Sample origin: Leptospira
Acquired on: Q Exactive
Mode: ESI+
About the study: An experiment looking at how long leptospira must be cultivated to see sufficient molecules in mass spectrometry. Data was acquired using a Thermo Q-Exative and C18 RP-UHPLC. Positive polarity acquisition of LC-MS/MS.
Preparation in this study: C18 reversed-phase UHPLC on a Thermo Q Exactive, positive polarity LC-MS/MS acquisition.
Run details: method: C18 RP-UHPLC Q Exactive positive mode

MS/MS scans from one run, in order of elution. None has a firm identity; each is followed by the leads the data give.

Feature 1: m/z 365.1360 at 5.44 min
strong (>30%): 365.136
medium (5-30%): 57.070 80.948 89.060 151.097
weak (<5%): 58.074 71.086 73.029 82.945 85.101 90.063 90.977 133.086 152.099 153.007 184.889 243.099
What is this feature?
Tentatively Di(propylene glycol) dibenzoate, CC(COCC(C)OC(=O)c1ccccc1)OC(=O)c1ccccc1 (C20H22O5, [M+Na]+). Likely class: Benzene and substituted derivatives. Another ion of the same compound would help confirm this.
Peak assignments: m/z 365.136 C20H22NaO5+ precursor; m/z 243.099 C13H16NaO3+; m/z 151.097 C6H15O4+; m/z 85.101 C6H13+; m/z 73.029 C3H5O2+; m/z 71.086 C5H11+; m/z 57.070 C4H9+

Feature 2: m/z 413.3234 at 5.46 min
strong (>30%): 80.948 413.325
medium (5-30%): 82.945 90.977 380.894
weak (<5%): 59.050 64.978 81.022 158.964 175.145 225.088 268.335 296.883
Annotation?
Composition C22H46NaO5+; not identified further. Another ion of the same compound would help confirm this.

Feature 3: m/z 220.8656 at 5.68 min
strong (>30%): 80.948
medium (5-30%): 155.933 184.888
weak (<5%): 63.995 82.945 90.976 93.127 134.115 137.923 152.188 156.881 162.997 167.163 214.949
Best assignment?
Reads as inorganic or metal-containing ion.

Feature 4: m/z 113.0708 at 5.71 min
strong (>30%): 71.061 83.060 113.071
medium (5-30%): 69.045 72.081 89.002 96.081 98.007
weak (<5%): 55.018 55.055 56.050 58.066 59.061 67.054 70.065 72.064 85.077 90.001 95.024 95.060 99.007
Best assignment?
Likely formula C5H8N2O ([M+H]+, ion C5H9N2O+).
Peak assignments: m/z 113.071 C5H9N2O+ precursor; m/z 95.060 C5H7N2+; m/z 85.077 C4H9N2+; m/z 83.060 C4H7N2+; m/z 71.061 C3H7N2+; m/z 70.065 C4H8N+; m/z 69.045 C3H5N2+; m/z 59.061 C2H7N2+; m/z 58.066 C3H8N+; m/z 56.050 C3H6N+; m/z 55.055 C4H7+; m/z 55.018 C3H3O+

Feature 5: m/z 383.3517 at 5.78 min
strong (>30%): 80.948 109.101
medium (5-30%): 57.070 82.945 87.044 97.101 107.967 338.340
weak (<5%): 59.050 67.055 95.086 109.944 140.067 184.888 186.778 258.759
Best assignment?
Ion formula probably C24H47O3+. Some main peaks are unassigned, so the spectrum may be mixed.

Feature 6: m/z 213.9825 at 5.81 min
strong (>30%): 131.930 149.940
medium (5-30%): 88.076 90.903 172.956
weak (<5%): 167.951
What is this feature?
Reads as inorganic or metal-containing ion.

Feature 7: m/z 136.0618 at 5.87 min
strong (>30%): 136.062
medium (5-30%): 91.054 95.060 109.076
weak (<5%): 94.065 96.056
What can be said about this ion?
Composition C5H6N5+; not identified further.

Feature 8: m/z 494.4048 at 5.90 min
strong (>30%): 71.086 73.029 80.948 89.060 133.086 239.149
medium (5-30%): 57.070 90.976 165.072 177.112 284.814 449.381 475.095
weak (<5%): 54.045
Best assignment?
Likely formula C26H52O7 ([M+NH4]+, ion C26H56NO7+).
Peak assignments: m/z 239.149 C10H23O6+; m/z 73.029 C3H5O2+; m/z 71.086 C5H11+; m/z 57.070 C4H9+
Structure candidates for C26H52O7 [M+NH4]+, most likely first: 0.09 CCCCCCCCCCCCCCCOCCOCCOCCOCCOCCOC=O (in silico); 0.05 CCCCCCCCCCCCCCCC(=O)OCCOCCOCCOCCOCCO; 0.86 something else
